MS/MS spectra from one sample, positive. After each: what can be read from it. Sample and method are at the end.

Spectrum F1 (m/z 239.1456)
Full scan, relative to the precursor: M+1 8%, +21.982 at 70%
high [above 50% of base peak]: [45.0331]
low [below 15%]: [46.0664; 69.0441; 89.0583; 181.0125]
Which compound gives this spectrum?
Ion C10H23O6+, likely [M+H]+ of C10H22O6; structure open. This scan alone may not settle the call. Estimated probability 0.92. Retention time: 1357 s. Energy setting: 20.
Chance of each structure for C10H22O6 [M+H]+: pentaethylene glycol, OCCOCCOCCOCCOCCO, p=46%; not listed, p=54%
Fragment ions: 89.0583 = C4H9O2+ loss of C6H14O4; 45.0331 = C2H5O+ loss of C8H18O5

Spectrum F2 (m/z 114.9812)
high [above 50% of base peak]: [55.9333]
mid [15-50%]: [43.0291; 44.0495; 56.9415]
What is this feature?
Likely inorganic or metal-containing ion. This scan alone may not settle the call. Estimated probability 0.78. Retention time: 1356 s. Energy setting: 20.

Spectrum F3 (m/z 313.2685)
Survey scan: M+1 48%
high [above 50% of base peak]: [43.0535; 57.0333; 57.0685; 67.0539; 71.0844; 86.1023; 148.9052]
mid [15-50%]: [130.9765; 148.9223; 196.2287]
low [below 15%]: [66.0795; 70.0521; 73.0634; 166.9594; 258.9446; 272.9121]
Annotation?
Fragments with one fitting formula: 71.0844 C5H11+, 57.0685 C4H9+, 57.0333 C3H5O+, 43.0535 C3H7+. Retention time: 1357 s. Energy setting: 20.

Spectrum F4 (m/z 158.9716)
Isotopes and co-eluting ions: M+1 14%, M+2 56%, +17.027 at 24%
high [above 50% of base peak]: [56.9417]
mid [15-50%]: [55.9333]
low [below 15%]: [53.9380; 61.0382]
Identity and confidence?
Likely inorganic or metal-containing ion. This scan alone may not settle the call. Estimated probability 0.78. Retention time: 1358 s. Energy setting: 20.

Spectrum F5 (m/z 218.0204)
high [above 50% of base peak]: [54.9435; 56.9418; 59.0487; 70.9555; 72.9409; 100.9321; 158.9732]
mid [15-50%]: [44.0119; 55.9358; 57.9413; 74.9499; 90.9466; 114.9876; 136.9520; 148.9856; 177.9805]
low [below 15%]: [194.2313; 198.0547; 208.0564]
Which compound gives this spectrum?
Likely inorganic or metal-containing ion. Estimated probability 0.65. Retention time: 1356 s. Energy setting: 20.

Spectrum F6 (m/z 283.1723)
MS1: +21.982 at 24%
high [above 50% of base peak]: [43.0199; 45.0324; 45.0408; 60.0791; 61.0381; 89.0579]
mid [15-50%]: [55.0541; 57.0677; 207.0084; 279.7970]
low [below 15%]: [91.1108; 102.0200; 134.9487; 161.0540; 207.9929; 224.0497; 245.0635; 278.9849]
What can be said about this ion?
Fragments with one fitting formula: 89.0579 C4H9O2+, 60.0791 C3H10N+, 57.0677 C4H9+, 55.0541 C4H7+, 45.0324 C2H5O+. Often a marker: 89.0579 (polyethylene glycol unit); isomers are possible. Retention time: 1356 s. Energy setting: 20.

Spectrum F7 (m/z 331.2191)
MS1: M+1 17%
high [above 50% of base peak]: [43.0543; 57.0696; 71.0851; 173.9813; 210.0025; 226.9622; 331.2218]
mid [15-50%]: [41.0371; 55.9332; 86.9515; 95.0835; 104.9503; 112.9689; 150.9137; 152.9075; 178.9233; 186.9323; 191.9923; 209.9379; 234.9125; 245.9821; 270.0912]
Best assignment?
Fragments with one fitting formula: 71.0851 C5H11+, 57.0696 C4H9+, 43.0543 C3H7+, 41.0371 C3H5+. Retention time: 1357 s. Energy setting: 20.

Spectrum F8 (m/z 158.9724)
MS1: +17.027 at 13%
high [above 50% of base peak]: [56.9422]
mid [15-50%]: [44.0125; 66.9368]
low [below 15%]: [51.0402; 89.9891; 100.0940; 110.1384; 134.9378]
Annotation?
Likely inorganic or metal-containing ion. This scan alone may not settle the call. Estimated probability 0.77. Retention time: 1357 s. Energy setting: 20.

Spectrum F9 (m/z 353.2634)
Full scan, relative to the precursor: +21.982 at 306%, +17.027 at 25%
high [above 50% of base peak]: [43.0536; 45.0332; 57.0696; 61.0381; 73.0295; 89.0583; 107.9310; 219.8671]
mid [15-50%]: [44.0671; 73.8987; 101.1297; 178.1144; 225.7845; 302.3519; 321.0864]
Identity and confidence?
Tentative composition C21H37O4+. This ion alone may not settle the call. Estimated probability 0.77. Retention time: 1357 s. Energy setting: 20.
Fragment ions: 73.0295 = C3H5O2+; 57.0696 = C4H9+; 45.0332 = C2H5O+; 43.0536 = C3H7+

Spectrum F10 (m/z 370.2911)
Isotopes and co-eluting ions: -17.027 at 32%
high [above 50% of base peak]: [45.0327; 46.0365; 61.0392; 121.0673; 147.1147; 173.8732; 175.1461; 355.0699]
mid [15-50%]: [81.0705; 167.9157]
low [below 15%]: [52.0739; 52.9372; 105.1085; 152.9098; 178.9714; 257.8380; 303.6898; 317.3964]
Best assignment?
Tentative composition C21H40NO4+. This scan alone may not settle the call. Much of the strong signal is not assigned to this ion. Retention time: 1356 s. Energy setting: 20.

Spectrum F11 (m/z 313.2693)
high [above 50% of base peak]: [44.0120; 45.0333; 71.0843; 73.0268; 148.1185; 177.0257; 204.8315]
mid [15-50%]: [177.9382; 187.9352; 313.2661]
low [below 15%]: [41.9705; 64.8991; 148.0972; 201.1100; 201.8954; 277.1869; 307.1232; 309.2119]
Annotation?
Tentative composition C19H37O3+. This scan alone may not settle the call. Much of the strong signal is not assigned to this ion. Retention time: 1356 s. Energy setting: 20.

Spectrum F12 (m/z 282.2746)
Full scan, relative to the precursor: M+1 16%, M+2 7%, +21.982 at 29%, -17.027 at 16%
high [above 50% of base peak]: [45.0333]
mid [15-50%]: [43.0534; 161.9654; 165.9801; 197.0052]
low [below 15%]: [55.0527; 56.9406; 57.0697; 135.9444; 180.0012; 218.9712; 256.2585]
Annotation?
Tentative composition C18H36NO+. This scan alone may not settle the call. Estimated probability 0.71. Retention time: 1355 s. Energy setting: 20.
Fragment ions: 57.0697 = C4H9+; 55.0527 = C4H7+; 45.0333 = C2H5O+; 43.0534 = C3H7+

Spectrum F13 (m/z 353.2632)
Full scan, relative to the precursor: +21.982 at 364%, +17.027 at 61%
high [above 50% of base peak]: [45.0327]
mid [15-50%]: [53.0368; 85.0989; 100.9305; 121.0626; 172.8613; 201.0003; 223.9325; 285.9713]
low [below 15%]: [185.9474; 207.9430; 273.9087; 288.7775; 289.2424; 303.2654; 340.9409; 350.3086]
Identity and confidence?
Tentative composition C21H37O4+. This ion alone may not settle the call. Estimated probability 0.74. Retention time: 1358 s. Energy setting: 20.
Fragment ions: 121.0626 = C8H9O+; 85.0989 = C6H13+; 53.0368 = C4H5+; 45.0327 = C2H5O+

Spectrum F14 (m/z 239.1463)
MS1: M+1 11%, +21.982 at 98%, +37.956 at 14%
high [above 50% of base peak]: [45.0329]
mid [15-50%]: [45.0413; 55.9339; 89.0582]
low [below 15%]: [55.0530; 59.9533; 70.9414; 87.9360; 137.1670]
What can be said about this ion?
Ion C10H23O6+, likely [M+H]+ of C10H22O6; structure open. Class: Organooxygen compounds. This scan alone may not settle the call. Estimated probability 0.91. Retention time: 1358 s. Energy setting: 20.
Chance of each structure for C10H22O6 [M+H]+: pentaethylene glycol, OCCOCCOCCOCCOCCO, p=11%; not listed, p=89%
Fragment ions: 89.0582 = C4H9O2+ loss of C6H14O4; 55.0530 = C4H7+ loss of C6H16O6; 45.0329 = C2H5O+ loss of C8H18O5

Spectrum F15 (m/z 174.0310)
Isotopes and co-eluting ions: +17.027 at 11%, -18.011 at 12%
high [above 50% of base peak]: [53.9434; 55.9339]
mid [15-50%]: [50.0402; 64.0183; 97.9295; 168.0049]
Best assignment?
Likely inorganic or metal-containing ion. Estimated probability 0.65. Retention time: 1357 s. Energy setting: 20.

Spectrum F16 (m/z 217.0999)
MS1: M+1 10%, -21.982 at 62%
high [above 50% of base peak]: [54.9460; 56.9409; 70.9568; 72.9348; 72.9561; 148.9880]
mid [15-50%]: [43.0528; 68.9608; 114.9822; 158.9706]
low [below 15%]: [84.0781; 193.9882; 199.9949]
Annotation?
Likely inorganic or metal-containing ion. This scan alone may not settle the call. Estimated probability 0.74. Retention time: 1355 s. Energy setting: 20.

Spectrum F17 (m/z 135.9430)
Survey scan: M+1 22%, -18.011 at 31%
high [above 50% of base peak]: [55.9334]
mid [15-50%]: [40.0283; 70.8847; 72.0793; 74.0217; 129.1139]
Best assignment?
Unassigned. Retention time: 1354 s. Energy setting: 20.

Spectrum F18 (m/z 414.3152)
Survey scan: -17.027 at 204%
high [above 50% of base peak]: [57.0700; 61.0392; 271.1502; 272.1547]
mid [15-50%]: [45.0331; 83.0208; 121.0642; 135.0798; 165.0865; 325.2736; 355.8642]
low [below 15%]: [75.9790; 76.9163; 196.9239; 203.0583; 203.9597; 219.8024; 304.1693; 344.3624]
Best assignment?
Fragments with one fitting formula: 57.0700 C4H9+, 45.0331 C2H5O+. Retention time: 1355 s. Energy setting: 20.

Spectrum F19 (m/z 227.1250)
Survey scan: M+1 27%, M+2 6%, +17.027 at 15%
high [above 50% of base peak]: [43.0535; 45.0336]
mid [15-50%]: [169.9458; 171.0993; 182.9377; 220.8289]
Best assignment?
Tentative composition C12H19O4+. May be an in-source fragment. Estimated probability 0.60. Retention time: 1358 s. Energy setting: 20.
Fragment ions: 171.0993 = C9H15O3+ loss of C3H4O; 45.0336 = C2H5O+ loss of C10H14O3; 43.0535 = C3H7+ loss of C9H12O4

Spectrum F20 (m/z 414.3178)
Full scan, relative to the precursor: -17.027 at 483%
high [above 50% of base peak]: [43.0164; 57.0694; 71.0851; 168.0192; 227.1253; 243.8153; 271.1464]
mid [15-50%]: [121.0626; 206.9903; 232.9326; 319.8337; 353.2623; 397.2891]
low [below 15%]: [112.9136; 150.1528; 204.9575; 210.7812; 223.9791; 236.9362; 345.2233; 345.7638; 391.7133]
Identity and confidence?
Mass differences fit NH3 to 397.2891. Fragments with one fitting formula: 71.0851 C5H11+, 57.0694 C4H9+, 43.0164 C2H3O+. Retention time: 1354 s. Energy setting: 20.

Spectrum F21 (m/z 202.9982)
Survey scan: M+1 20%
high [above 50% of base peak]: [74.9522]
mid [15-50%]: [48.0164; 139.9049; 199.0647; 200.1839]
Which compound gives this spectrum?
Likely inorganic or metal-containing ion. This scan alone may not settle the call. Estimated probability 0.75. Retention time: 1358 s. Energy setting: 20.

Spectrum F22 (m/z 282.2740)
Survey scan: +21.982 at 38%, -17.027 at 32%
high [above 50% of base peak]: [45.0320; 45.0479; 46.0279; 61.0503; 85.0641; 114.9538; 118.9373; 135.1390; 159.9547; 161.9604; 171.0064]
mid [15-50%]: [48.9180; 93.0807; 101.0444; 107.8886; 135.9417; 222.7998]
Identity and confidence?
Tentative composition C18H36NO+. This scan alone may not settle the call. Much of the strong signal is not assigned to this ion. Retention time: 1357 s. Energy setting: 20.

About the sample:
Source: Homo sapiens
MS platform: Bruker TIMS tof MS
Preparation in this study: Urine centrifuged, passed through 10 kDa FASP membrane (filtrate and residue collected) or left untreated, water-diluted; reversed-phase C18 LC, Bruker timsTOF/QTOF, positive mode, auto-MS/MS.
Sample: extract: untreated raw urine; material: urine; chromatography: Reversed phase; Bruker Intensity Solo 1.8 C18-2 (2.1 × 100 mm 1.8 μm 90 Å); factor: Metabolite peak Area; sample source: Urine
Project: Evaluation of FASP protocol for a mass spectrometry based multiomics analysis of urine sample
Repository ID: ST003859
